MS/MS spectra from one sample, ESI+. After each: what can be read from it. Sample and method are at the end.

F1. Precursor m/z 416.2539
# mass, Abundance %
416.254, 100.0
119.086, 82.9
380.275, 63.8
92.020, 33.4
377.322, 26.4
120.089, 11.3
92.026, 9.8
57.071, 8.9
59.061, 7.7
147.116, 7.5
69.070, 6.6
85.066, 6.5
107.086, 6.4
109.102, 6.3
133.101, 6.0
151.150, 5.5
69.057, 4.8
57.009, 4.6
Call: Low-mass fragments fit 119.086 C9H11+, 107.086 C8H11+, 69.070 C5H9+. Eluted at 4.6 min.

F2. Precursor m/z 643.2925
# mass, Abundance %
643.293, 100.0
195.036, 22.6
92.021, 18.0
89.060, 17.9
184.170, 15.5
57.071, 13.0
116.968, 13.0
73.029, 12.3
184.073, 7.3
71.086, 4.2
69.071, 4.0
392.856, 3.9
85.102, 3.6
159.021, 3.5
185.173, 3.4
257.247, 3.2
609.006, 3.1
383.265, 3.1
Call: Low-mass fragments fit 89.060 C4H9O2+, 73.029 C3H5O2+, 71.086 C5H11+. Eluted at 4.6 min.

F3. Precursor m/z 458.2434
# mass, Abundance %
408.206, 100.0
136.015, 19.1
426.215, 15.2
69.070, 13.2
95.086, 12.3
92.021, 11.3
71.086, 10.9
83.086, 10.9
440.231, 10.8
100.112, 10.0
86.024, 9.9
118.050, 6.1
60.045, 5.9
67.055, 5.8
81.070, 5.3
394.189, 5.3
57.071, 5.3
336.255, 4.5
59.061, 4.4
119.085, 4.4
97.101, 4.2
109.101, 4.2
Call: Low-mass fragments fit 95.086 C7H11+, 71.086 C5H11+, 69.070 C5H9+. Eluted at 4.6 min.

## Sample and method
Organism or sample type: Homo sapiens
MS platform: Q-Exactive MS
Study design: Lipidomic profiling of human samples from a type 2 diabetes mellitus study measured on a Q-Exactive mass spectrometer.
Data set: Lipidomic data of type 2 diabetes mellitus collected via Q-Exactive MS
